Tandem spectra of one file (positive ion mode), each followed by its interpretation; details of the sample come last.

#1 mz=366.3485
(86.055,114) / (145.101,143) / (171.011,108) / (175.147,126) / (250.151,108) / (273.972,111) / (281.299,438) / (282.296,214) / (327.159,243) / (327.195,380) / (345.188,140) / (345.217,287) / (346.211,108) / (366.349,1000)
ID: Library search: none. Formula: undetermined. Small ions: 145.101 C11H13+. Observed at 5.6 min.

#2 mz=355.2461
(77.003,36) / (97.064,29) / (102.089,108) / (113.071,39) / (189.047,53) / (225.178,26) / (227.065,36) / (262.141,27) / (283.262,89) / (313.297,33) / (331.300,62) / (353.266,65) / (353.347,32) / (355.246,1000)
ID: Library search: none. Formula: undetermined. Small ions: 113.071 C5H9N2O+. Observed at 6.1 min.

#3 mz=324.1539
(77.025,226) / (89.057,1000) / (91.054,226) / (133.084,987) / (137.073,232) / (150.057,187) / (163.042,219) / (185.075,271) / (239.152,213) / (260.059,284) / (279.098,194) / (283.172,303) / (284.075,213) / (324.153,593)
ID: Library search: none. Formula: undetermined. Small ions: 91.054 C7H7+. Observed at 2.0 min.

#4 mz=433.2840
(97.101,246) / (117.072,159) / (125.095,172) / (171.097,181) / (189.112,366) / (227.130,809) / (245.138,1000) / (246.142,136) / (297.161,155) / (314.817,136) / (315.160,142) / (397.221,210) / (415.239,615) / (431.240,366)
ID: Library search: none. Formula: undetermined. Small ions: 97.101 C7H13+. Observed at 4.2 min.

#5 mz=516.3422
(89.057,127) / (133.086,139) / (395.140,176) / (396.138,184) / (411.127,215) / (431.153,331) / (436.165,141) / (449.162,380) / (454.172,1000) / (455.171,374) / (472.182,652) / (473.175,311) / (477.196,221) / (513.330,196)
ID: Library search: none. Formula: undetermined. Small ions: 133.086 C6H13O3+. Observed at 5.8 min.

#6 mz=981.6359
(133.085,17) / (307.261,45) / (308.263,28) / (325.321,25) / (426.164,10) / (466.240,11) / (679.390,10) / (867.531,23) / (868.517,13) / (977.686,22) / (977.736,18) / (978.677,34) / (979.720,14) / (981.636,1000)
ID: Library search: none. Formula: undetermined. Observed at 5.9 min.

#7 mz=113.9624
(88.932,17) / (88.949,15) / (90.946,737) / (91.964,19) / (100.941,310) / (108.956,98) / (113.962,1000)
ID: Likely inorganic or metal-containing ion. (p = 0.80). Observed at 6.8 min.
